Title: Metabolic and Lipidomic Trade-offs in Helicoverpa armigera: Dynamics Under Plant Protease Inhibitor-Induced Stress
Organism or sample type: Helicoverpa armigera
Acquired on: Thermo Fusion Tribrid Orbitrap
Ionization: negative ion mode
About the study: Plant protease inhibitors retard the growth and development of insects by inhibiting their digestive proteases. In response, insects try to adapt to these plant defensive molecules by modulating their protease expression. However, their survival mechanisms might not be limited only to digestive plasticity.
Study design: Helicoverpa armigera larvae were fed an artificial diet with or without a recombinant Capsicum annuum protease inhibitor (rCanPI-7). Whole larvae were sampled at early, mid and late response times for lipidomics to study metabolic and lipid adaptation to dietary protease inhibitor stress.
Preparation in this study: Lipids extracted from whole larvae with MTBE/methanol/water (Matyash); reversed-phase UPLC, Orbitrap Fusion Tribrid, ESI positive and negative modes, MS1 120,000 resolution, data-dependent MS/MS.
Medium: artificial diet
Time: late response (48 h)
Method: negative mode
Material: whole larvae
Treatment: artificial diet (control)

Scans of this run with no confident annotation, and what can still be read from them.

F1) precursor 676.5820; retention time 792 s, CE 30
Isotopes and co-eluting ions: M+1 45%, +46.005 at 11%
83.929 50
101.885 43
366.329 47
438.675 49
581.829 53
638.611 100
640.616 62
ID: Likely inorganic or metal-containing ion.

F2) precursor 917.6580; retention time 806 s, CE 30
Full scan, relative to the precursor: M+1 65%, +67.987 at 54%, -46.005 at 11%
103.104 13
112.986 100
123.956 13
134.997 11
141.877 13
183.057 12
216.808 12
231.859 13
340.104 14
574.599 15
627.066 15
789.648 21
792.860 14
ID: Ion formula probably C47H95N2NaO11P-. Another ion of the same compound would help confirm this.
Assigned peaks: 134.997 C2H4N2O3P-; 112.986 C2H2NaO4-

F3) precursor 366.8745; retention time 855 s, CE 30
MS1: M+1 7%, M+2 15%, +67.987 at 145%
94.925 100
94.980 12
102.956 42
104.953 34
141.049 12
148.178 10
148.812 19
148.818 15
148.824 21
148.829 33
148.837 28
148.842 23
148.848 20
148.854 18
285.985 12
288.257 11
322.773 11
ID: Likely inorganic or metal-containing ion.

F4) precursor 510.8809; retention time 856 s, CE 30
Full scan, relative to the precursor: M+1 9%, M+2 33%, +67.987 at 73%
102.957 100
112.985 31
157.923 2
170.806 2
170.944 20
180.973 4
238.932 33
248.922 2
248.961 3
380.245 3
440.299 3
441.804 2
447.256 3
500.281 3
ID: Likely inorganic or metal-containing ion.

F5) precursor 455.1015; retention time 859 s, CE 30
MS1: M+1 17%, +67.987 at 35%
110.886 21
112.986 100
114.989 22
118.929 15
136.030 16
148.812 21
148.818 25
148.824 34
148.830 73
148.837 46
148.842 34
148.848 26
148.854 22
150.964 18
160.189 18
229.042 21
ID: Probably not a sample metabolite as such: magnesium adduct ion, MgC16H24O12Na-.
